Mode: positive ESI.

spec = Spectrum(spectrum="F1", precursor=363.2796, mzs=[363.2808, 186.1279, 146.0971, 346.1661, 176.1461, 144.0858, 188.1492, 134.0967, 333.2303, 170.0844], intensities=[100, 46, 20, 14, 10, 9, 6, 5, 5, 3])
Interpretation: Tentatively Bis(2,6-diisopropylphenyl)carbodiimide, CC(C)c1cccc(C(C)C)c1N=C=Nc1c(C(C)C)cccc1C(C)C or a related isomer (C25H34N2, [M+H]+). Observed at 10.0 min.
Candidates for C25H34N2 [M+H]+, with the chance of each: Bis(2,6-diisopropylphenyl)carbodiimide, CC(C)c1cccc(C(C)C)c1N=C=Nc1c(C(C)C)cccc1C(C)C: 33%; N,N'-bis[2,3-di(propan-2-yl)phenyl]methanediimine, CC(C)c1cccc(N=C=Nc2cccc(C(C)C)c2C(C)C)c1C(C)C: 4%; CC(C)c1ccc(N=C=Nc2c(C(C)C)cccc2C(C)C)c(C(C)C)c1: 4%; not listed: 59%
Peak assignments: m/z 134.0967 C9H12N+; m/z 146.0971 C10H12N+; m/z 186.1279 C13H16N+; m/z 333.2303 C23H29N2+ (C2H6 lost); m/z 363.2808 C25H35N2+ (precursor)

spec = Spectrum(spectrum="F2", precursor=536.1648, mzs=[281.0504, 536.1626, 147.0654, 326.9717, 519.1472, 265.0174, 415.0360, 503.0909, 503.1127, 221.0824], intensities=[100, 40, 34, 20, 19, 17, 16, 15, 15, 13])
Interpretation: Likely siloxane background ion. Observed at 10.0 min.

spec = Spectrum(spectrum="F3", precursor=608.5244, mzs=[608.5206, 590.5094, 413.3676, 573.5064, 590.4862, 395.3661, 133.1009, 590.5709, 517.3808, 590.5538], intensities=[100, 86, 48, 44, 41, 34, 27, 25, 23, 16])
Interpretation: A weak lead: Cer 37:3;O4, C37H69NO5, [M+H]+. Observed at 10.0 min.

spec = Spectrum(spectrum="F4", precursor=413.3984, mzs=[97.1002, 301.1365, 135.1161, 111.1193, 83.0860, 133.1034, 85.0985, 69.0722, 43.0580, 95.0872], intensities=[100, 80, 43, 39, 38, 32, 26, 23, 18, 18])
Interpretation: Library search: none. No formula scored well. Small ions: 97.1002 C7H13+, 83.0860 C6H11+. Observed at 10.1 min.

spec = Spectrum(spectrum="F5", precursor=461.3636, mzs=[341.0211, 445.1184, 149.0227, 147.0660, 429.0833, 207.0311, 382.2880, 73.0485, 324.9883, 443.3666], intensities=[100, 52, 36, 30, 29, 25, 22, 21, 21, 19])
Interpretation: Likely siloxane background ion. Observed at 10.1 min.

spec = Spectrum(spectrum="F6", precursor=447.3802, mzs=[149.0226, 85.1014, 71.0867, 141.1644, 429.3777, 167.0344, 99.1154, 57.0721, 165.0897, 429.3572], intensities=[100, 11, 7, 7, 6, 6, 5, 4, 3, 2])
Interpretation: Best ion formula, uncertain: C29H51O3+. Observed at 10.1 min.

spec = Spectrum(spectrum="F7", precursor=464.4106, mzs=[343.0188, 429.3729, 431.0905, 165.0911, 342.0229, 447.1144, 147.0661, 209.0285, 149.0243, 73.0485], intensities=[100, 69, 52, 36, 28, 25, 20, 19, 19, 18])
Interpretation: Best ion formula, uncertain: C29H54NO3+. Some main peaks are unassigned, so the spectrum may be mixed. Observed at 10.1 min.

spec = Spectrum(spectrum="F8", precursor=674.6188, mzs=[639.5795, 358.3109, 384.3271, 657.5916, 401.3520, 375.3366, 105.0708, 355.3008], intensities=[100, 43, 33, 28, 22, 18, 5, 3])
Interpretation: Best ion formula, uncertain: C42H80N3O3+. Another ion of the same compound would help confirm this. Observed at 10.1 min.
Peak assignments: m/z 105.0708 C8H9+; m/z 358.3109 C24H40NO+; m/z 375.3366 C24H43N2O+; m/z 401.3520 C26H45N2O+; m/z 639.5795 C42H75N2O2+ (H2O + NH3 lost); m/z 657.5916 C42H77N2O3+ (NH3 lost)

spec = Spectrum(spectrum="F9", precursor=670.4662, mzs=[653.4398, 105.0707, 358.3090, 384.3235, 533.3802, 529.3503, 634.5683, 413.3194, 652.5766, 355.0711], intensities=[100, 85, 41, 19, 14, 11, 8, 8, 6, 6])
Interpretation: Best ion formula, uncertain: C40H64NO7+. This scan alone may not settle the call. Observed at 10.1 min.
Peak assignments: m/z 105.0707 C8H9+; m/z 358.3090 C24H40NO+; m/z 529.3503 C32H49O6+; m/z 533.3802 C32H53O6+; m/z 653.4398 C40H61O7+ (NH3 lost)

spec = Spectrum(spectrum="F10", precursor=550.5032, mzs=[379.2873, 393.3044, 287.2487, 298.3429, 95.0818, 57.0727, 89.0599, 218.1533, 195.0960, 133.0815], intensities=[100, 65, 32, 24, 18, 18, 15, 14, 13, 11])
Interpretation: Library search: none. No formula scored well. Small ions: 89.0599 C4H9O2+. Observed at 10.1 min.

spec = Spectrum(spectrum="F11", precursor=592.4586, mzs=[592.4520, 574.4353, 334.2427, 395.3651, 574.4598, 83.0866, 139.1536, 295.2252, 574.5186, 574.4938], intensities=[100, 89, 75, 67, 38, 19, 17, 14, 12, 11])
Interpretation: Ion formula C35H62NO6+; adduct and structure open. This scan alone may not settle the call. Observed at 10.1 min.

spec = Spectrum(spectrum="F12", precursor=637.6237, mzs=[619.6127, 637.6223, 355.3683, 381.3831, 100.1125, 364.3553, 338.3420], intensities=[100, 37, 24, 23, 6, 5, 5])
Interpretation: C40H81N2O3+; most likely C40H80N2O3 as [M+H]+. No structure assigned. Observed at 10.1 min.
Candidates for C40H80N2O3 [M+H]+, with the chance of each: CCCCCCCCCCCCCCCC(=O)NCCCCCCNC(=O)CCCCCCCCCCC(O)CCCCCC (in silico): 6%; CCCCCCCCCCCCCCCC(=O)NCCCCCCNC(=O)CC(O)CCCCCCCCCCCCCCC (in silico): 4%; not listed: 90%
Peak assignments: m/z 100.1125 C6H14N+; m/z 338.3420 C22H44NO+; m/z 355.3683 C22H47N2O+; m/z 364.3553 C24H46NO+; m/z 381.3831 C24H49N2O+; m/z 619.6127 C40H79N2O2+ (H2O lost); m/z 637.6223 C40H81N2O3+ (precursor)

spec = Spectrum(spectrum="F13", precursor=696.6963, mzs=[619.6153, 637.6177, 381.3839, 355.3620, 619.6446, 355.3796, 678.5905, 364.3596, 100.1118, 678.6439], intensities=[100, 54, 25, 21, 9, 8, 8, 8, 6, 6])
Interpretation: Likely inorganic or metal-containing ion. Observed at 10.1 min.

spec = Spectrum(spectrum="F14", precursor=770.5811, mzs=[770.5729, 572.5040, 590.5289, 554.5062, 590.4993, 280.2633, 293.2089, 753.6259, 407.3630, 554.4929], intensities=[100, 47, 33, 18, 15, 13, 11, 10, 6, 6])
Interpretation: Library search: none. No formula scored well. Observed at 10.1 min.

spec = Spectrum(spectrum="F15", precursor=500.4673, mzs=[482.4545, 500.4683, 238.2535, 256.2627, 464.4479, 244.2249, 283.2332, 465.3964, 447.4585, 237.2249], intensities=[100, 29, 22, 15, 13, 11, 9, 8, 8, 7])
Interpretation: A weak lead: Cer 30:0;O3, C30H61NO4, [M+H]+. Observed at 10.1 min.
Peak assignments: m/z 238.2535 C16H32N+; m/z 256.2627 C16H34NO+; m/z 464.4479 C30H58NO2+ (2 H2O lost); m/z 482.4545 C30H60NO3+ (H2O lost); m/z 500.4683 C30H62NO4+ (precursor)

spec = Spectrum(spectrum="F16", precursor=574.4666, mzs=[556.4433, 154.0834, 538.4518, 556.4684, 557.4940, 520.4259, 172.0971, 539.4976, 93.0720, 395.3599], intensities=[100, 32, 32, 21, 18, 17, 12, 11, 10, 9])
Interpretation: Best ion formula, uncertain: C32H64NO7+. This scan alone may not settle the call. Observed at 10.1 min.

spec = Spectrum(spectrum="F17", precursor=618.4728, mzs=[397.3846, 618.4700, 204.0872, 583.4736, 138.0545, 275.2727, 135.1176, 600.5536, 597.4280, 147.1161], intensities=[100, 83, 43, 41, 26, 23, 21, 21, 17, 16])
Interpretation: Best ion formula, uncertain: C37H64NO6+. Observed at 10.1 min.
Peak assignments: m/z 135.1176 C10H15+; m/z 138.0545 C7H8NO2+; m/z 147.1161 C11H15+; m/z 204.0872 C8H14NO5+; m/z 275.2727 C20H35+; m/z 397.3846 C29H49+; m/z 618.4700 C37H64NO6+ (precursor)

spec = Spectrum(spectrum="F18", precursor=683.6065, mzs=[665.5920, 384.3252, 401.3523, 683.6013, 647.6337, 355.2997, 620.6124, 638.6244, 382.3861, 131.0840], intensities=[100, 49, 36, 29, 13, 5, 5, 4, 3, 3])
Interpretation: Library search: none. No formula scored well. Mass differences fit H2O to 665.5920, HCl to 647.6337. Observed at 10.1 min.

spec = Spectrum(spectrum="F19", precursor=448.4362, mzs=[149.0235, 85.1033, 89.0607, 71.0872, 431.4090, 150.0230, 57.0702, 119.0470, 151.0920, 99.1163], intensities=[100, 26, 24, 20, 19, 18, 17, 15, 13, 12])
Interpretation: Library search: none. No formula scored well. Mass differences fit NH3 to 431.4090. Small ions: 99.1163 C7H15+, 89.0607 C4H9O2+, 57.0702 C4H9+. Observed at 10.1 min.

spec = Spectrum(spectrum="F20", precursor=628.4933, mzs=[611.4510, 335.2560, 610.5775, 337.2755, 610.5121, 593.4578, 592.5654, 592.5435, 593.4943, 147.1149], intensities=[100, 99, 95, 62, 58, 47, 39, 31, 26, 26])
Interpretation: Best ion formula, uncertain: C39H66NO5+. Observed at 10.1 min.

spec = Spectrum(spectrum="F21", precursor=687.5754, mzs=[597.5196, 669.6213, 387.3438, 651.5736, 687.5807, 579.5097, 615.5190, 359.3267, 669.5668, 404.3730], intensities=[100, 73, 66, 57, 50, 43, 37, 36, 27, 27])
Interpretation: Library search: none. No formula scored well. Mass differences fit H2O to 669.5668. Observed at 10.1 min.

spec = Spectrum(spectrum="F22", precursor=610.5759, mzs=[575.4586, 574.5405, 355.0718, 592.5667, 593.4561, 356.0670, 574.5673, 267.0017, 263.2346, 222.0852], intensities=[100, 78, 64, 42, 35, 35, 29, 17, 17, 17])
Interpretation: Best ion formula, uncertain: C38H76NO4+. Some main peaks are unassigned, so the spectrum may be mixed. Observed at 10.1 min.

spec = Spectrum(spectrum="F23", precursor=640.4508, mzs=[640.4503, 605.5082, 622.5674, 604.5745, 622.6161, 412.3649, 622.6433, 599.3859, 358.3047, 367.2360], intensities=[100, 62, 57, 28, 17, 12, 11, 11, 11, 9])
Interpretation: Best ion formula, uncertain: C37H63NNaO6+. Another ion of the same compound would help confirm this. Observed at 10.1 min.

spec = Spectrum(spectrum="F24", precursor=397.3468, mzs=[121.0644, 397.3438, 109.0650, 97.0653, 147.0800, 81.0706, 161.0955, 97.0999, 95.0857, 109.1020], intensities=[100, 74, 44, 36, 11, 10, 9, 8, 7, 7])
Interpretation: Best ion formula, uncertain: C28H45O+. This scan alone may not settle the call. Observed at 10.1 min.
Peak assignments: m/z 81.0706 C6H9+; m/z 95.0857 C7H11+; m/z 97.0653 C6H9O+; m/z 97.0999 C7H13+; m/z 109.0650 C7H9O+; m/z 109.1020 C8H13+; m/z 121.0644 C8H9O+; m/z 147.0800 C10H11O+; m/z 161.0955 C11H13O+; m/z 397.3438 C28H45O+ (precursor)

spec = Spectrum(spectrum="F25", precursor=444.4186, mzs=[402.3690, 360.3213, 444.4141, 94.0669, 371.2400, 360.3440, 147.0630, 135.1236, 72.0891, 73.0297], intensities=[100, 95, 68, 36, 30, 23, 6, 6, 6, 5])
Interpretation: Best ion formula, uncertain: C28H55NNaO+. Another ion of the same compound would help confirm this. Observed at 10.1 min.
Peak assignments: m/z 360.3213 C22H43NNaO+ (C6H12 lost); m/z 402.3690 C25H49NNaO+ (C3H6 lost); m/z 444.4141 C28H55NNaO+ (precursor)

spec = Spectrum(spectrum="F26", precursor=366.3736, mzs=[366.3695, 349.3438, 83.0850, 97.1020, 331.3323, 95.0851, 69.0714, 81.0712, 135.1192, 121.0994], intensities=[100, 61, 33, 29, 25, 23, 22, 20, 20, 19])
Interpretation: A weak lead: FA 24:1 amide, C24H47NO, [M+H]+. Observed at 10.2 min.
Peak assignments: m/z 69.0714 C5H9+; m/z 81.0712 C6H9+; m/z 83.0850 C6H11+; m/z 95.0851 C7H11+; m/z 97.1020 C7H13+; m/z 349.3438 C24H45O+ (NH3 lost); m/z 366.3695 C24H48NO+ (precursor)

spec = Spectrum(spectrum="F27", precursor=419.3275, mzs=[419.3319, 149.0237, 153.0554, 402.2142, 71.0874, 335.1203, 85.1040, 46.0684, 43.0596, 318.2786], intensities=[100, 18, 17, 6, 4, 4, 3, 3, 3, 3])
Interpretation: Best ion formula, uncertain: C28H44NaO+. Another ion of the same compound would help confirm this. Observed at 10.2 min.

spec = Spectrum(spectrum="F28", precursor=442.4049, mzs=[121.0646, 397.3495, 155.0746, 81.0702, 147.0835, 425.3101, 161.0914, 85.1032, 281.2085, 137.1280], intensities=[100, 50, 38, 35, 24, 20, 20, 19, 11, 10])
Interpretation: Best ion formula, uncertain: C30H52NO+. This scan alone may not settle the call. Observed at 10.2 min.
Peak assignments: m/z 81.0702 C6H9+; m/z 121.0646 C8H9O+; m/z 397.3495 C28H45O+ (C2H7N lost)

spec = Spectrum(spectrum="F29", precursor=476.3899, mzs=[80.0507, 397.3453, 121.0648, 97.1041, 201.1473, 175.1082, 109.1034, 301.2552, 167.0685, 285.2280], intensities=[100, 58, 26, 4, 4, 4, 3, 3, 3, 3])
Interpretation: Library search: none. Formula candidates: C33H50NO+ 0.68. Top candidate: [M+H]+ of C33H49NO. If C33H50NO+: fragments: 397.3453 C28H45O+, 121.0648 C8H9O+, 80.0507 C5H6N+. Observed at 10.2 min.

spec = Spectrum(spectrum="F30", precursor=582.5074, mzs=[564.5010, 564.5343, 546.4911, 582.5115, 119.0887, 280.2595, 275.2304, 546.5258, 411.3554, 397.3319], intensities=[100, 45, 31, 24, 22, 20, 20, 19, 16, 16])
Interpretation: Best ion formula, uncertain: C35H68NO5+. Observed at 10.2 min.
Peak assignments: m/z 397.3319 C24H45O4+; m/z 546.4911 C35H64NO3+ (2 H2O lost); m/z 564.5010 C35H66NO4+ (H2O lost); m/z 582.5115 C35H68NO5+ (precursor)

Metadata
Source given for the study: unidentified soil organisms
MS platform: TripleTOF 5600
Method: positive mode, TripleTOF 5600
Material: soil
Dataset: Nitrogen deposition soil samples
Accession: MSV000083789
